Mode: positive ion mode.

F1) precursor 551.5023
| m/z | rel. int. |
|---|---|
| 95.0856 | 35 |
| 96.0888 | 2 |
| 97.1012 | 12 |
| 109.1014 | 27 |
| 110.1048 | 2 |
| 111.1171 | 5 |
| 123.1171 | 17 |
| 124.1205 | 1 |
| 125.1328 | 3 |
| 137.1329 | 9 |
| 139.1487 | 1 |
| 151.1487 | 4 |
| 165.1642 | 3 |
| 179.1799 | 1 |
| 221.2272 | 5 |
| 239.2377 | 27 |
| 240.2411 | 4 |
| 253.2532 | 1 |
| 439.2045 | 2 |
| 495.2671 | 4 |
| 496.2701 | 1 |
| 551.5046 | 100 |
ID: Composition C35H67O4+; not identified further. Estimated probability 1.00. RT 60.9 min.
Peak formulas, by exact mass: 95.0856 = C7H11+ | 97.1012 = C7H13+ | 109.1014 = C8H13+ | 111.1171 = C8H15+ | 123.1171 = C9H15+ | 125.1328 = C9H17+ | 137.1329 = C10H17+ | 151.1487 = C11H19+ | 165.1642 = C12H21+ | 221.2272 = C16H29+ | 239.2377 = C16H31O+ | 551.5046 = C35H67O4+ precursor

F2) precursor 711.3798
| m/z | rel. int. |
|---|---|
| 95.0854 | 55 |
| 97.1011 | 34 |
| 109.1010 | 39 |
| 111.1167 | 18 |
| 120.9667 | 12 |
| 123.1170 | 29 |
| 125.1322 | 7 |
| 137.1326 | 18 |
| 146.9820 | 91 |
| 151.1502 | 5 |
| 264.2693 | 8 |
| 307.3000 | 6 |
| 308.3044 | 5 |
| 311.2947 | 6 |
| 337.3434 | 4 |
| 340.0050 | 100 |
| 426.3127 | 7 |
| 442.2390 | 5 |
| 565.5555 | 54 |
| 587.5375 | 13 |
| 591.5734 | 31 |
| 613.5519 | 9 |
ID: Low-mass fragments fit 137.1326 C10H17+, 125.1322 C9H17+, 123.1170 C9H15+, 111.1167 C8H15+, 109.1010 C8H13+, 97.1011 C7H13+, 95.0854 C7H11+. RT 61.0 min.

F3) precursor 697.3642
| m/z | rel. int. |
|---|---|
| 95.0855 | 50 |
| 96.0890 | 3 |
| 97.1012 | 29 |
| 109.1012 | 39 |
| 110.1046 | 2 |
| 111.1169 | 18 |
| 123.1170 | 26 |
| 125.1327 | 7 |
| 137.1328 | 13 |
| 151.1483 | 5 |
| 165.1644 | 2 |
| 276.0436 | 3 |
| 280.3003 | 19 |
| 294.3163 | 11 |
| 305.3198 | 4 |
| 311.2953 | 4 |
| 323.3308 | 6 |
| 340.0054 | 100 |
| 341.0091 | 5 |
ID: Low-mass fragments fit 137.1328 C10H17+, 125.1327 C9H17+, 123.1170 C9H15+, 111.1169 C8H15+, 109.1012 C8H13+, 97.1012 C7H13+, 95.0855 C7H11+. RT 59.3 min.

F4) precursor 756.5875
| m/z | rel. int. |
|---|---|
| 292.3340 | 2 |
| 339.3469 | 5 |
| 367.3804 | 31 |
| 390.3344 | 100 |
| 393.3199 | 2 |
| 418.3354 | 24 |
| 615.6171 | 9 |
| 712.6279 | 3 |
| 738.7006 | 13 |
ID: Composition C43H83NO7P+; not identified further. A better scan would help confirm this. RT 60.4 min.

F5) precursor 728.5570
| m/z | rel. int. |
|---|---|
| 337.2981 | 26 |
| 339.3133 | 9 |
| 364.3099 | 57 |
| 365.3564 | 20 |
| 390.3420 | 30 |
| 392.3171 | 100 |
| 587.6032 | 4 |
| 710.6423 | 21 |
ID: Ion formula probably C41H79NO7P+. A better scan would help confirm this. Estimated probability 0.74. RT 58.8 min.
Peak formulas, by exact mass: 392.3171 = C24H42NO3+

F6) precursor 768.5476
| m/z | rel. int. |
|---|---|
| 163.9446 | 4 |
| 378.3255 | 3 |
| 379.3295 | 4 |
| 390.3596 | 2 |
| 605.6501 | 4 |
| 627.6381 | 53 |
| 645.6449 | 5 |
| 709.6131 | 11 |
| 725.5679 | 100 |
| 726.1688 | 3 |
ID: Ion formula probably C41H80NNaO8P+. A better scan would help confirm this. Much of the strong signal is not assigned to this ion. RT 58.7 min.

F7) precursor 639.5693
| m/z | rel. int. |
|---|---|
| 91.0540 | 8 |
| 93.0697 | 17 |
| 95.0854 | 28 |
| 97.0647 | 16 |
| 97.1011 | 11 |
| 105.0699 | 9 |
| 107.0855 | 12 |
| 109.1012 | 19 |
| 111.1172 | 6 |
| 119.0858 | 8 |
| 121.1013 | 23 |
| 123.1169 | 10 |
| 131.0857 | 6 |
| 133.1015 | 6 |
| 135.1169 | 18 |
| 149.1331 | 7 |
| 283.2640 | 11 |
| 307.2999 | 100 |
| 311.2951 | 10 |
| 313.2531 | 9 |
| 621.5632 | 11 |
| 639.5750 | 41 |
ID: Ion formula probably C43H75O3+. RT 60.1 min.
Peak formulas, by exact mass: 91.0540 = C7H7+ | 93.0697 = C7H9+ | 95.0854 = C7H11+ | 97.0647 = C6H9O+ | 97.1011 = C7H13+ | 105.0699 = C8H9+ | 107.0855 = C8H11+ | 109.1012 = C8H13+ | 111.1172 = C8H15+ | 119.0858 = C9H11+ | 121.1013 = C9H13+ | 123.1169 = C9H15+ | 131.0857 = C10H11+ | 133.1015 = C10H13+ | 135.1169 = C10H15+ | 149.1331 = C11H17+ | 283.2640 = C18H35O2+ | 307.2999 = C21H39O+ | 311.2951 = C20H39O2+ | 313.2531 = C22H33O+ | 621.5632 = C43H73O2+ (loss of H2O) | 639.5750 = C43H75O3+ precursor

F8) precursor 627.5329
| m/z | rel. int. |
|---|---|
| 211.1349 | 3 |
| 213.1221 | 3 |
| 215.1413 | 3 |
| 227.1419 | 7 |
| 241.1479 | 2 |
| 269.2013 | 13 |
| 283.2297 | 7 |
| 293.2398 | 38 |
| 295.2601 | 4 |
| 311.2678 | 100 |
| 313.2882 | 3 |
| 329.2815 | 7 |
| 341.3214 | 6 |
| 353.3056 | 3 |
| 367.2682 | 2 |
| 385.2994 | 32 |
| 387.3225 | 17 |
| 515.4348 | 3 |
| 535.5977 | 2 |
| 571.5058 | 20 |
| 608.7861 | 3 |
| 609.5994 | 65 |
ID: Composition C41H71O4+; not identified further. A better scan would help confirm this. Much of the strong signal is not assigned to this ion. RT 61.1 min.

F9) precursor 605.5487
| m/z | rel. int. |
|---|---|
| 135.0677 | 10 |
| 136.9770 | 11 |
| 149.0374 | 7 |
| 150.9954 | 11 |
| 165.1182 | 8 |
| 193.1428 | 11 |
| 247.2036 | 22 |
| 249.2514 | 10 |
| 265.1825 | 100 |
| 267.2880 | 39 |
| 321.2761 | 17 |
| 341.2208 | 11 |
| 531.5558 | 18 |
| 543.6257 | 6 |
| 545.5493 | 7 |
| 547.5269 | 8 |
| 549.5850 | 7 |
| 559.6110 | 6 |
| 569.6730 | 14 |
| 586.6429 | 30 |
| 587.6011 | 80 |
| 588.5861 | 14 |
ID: Composition C39H73O4+; not identified further. A better scan would help confirm this. Much of the strong signal is not assigned to this ion. RT 61.0 min.

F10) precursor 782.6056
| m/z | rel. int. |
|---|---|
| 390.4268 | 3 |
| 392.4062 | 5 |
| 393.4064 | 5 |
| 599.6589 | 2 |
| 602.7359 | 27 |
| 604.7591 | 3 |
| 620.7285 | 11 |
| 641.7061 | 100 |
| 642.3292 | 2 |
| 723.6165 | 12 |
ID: Ion formula probably C45H85NO7P+. A better scan would help confirm this. Much of the strong signal is not assigned to this ion. RT 60.7 min.

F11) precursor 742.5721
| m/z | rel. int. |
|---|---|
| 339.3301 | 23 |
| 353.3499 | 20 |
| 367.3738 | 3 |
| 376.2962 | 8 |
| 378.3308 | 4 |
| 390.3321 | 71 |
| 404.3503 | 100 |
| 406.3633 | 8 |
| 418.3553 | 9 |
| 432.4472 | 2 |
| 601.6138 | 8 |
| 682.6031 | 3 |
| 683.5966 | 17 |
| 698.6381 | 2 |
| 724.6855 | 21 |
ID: Composition C42H81NO7P+; not identified further. A better scan would help confirm this. RT 59.2 min.

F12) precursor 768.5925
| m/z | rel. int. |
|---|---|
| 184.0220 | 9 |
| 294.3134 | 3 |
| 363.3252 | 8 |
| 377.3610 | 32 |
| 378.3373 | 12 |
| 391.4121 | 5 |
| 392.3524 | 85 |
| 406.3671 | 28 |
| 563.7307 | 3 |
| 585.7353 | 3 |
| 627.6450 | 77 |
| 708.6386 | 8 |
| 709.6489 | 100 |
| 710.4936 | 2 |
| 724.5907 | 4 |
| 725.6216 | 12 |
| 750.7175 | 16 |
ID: Ion formula probably C44H83NO7P+. A better scan would help confirm this. Much of the strong signal is not assigned to this ion. RT 61.0 min.

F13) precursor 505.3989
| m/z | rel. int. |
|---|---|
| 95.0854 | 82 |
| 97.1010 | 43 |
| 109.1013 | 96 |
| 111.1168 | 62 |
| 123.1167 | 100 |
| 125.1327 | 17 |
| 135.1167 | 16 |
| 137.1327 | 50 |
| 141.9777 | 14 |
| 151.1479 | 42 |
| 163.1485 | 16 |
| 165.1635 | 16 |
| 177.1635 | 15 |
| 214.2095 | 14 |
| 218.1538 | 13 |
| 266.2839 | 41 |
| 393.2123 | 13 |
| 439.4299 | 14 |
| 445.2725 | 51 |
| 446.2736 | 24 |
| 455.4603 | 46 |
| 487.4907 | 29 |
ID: Ion formula probably C30H53N2O4+. Estimated probability 0.68. RT 59.8 min.
Peak formulas, by exact mass: 95.0854 = C7H11+ | 97.1010 = C7H13+ | 109.1013 = C8H13+ | 111.1168 = C8H15+ | 123.1167 = C9H15+ | 125.1327 = C9H17+ | 135.1167 = C10H15+ | 137.1327 = C10H17+ | 151.1479 = C11H19+ | 163.1485 = C12H19+ | 165.1635 = C12H21+ | 177.1635 = C13H21+ | 218.1538 = C14H20NO+ | 266.2839 = C18H36N+

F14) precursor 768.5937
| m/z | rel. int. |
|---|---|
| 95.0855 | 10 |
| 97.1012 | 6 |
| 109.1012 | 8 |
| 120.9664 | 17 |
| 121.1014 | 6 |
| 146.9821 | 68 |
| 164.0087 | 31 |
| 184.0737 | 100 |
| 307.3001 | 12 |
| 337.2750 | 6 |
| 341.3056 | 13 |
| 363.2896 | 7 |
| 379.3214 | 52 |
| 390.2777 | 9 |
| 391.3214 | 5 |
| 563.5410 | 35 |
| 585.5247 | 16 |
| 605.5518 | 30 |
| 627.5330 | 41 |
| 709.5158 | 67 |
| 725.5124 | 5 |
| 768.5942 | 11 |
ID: Low-mass fragments fit 121.1014 C9H13+, 109.1012 C8H13+, 97.1012 C7H13+, 95.0855 C7H11+. RT 59.9 min.

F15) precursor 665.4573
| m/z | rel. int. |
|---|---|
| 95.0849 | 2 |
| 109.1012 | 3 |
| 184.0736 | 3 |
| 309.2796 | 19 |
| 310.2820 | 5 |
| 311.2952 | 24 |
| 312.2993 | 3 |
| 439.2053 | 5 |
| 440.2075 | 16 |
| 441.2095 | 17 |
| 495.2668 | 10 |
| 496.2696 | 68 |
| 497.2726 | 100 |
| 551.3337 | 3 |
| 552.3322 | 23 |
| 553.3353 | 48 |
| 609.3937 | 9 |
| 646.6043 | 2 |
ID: Ion formula probably C42H64O4P+. What was isolated is the M+2 isotope of that ion. RT 59.8 min.

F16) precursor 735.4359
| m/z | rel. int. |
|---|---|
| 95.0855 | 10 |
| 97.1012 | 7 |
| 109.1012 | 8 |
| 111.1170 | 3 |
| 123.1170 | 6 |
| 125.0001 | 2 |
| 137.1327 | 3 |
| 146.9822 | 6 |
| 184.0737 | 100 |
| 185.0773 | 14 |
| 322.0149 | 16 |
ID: Low-mass fragments fit 123.1170 C9H15+, 109.1012 C8H13+, 97.1012 C7H13+, 95.0855 C7H11+. RT 61.1 min.

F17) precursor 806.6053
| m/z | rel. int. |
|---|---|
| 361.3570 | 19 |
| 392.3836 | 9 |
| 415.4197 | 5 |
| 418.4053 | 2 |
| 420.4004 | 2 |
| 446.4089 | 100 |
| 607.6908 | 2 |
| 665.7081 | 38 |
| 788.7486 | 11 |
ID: Composition C47H85NO7P+; not identified further. A better scan would help confirm this. RT 60.9 min.

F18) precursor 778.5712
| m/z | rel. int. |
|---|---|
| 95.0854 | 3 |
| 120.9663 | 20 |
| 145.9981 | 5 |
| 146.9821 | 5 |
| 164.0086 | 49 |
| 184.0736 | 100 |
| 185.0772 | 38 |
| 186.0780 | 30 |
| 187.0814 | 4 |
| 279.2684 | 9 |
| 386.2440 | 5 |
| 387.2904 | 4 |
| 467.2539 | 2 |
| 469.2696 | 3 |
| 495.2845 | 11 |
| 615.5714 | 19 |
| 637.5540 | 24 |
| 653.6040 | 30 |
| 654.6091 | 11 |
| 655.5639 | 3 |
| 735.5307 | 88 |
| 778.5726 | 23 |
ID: Ion formula probably C43H82NNaO7P+. Class: Glycerophospholipids. Estimated probability 0.70. RT 61.0 min.
Peak formulas, by exact mass: 145.9981 = C2H6NNaO3P+ | 146.9821 = C2H5NaO4P+ | 164.0086 = C2H8NNaO4P+ | 279.2684 = C19H35O+ | 386.2440 = C18H38NNaO4P+ | 387.2904 = C25H39O3+ | 495.2845 = C25H45NaO6P+ | 735.5307 = C41H77NaO7P+ (loss of C2H5N) | 778.5726 = C43H82NNaO7P+ precursor

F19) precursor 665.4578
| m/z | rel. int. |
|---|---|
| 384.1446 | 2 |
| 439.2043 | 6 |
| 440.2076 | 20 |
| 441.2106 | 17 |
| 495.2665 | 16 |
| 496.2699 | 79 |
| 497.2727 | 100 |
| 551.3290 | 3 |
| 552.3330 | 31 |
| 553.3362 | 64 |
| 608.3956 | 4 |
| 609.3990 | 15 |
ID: Ion formula probably C42H64O4P+. What was isolated is the M+2 isotope of that ion. RT 58.7 min.

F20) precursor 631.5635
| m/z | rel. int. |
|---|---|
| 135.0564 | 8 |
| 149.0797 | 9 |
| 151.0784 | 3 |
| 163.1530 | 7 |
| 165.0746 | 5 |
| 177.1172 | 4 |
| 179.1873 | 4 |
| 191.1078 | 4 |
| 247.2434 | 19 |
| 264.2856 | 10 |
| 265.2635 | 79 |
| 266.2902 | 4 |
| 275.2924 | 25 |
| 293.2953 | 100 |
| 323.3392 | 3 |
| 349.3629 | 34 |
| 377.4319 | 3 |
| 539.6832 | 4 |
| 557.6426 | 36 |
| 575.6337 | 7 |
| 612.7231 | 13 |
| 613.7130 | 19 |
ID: Ion formula probably C41H75O4+. A better scan would help confirm this. Much of the strong signal is not assigned to this ion. RT 59.0 min.

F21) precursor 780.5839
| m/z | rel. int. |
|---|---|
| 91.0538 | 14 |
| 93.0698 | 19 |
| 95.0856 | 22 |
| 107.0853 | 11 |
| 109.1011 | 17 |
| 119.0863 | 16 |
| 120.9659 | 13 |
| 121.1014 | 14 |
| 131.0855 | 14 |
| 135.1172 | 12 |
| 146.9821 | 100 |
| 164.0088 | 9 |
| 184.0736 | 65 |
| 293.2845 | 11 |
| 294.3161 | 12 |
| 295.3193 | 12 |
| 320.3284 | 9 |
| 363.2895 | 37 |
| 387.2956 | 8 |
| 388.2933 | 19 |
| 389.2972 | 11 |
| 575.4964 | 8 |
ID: Low-mass fragments fit 135.1172 C10H15+, 131.0855 C10H11+, 121.1014 C9H13+, 119.0863 C9H11+, 109.1011 C8H13+, 107.0853 C8H11+, 95.0856 C7H11+, 93.0698 C7H9+, 91.0538 C7H7+. RT 59.4 min.

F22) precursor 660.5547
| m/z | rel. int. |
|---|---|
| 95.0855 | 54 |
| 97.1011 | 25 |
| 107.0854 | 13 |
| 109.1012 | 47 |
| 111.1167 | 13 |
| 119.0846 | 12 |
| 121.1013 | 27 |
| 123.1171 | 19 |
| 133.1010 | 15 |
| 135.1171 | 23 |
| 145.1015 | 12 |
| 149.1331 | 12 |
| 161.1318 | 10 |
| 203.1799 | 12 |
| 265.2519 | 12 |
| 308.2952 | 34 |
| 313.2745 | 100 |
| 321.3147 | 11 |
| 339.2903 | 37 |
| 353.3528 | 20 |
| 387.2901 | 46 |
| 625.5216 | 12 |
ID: Ion formula probably C41H74NO5+. A better scan would help confirm this. Estimated probability 0.70. RT 59.3 min.
Peak formulas, by exact mass: 95.0855 = C7H11+ | 97.1011 = C7H13+ | 107.0854 = C8H11+ | 109.1012 = C8H13+ | 111.1167 = C8H15+ | 121.1013 = C9H13+ | 123.1171 = C9H15+ | 133.1010 = C10H13+ | 135.1171 = C10H15+ | 145.1015 = C11H13+ | 149.1331 = C11H17+ | 161.1318 = C12H17+ | 203.1799 = C15H23+ | 265.2519 = C18H33O+ | 308.2952 = C20H38NO+ | 313.2745 = C19H37O3+ | 321.3147 = C22H41O+ | 339.2903 = C21H39O3+ | 387.2901 = C25H39O3+ | 625.5216 = C41H69O4+ (loss of H2O + NH3)

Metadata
Organism or sample type: Homo sapiens
Mass spectrometer: LTQ Orbitrap Velos
Preparation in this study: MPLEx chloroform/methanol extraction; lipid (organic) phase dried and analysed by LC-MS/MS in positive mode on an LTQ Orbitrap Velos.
Treatment: MERS-CoV delta4b mutant infection
Time: 0 hours
Method: lipidomics, positive mode
Material: Calu-3 2B4 cells
Dataset: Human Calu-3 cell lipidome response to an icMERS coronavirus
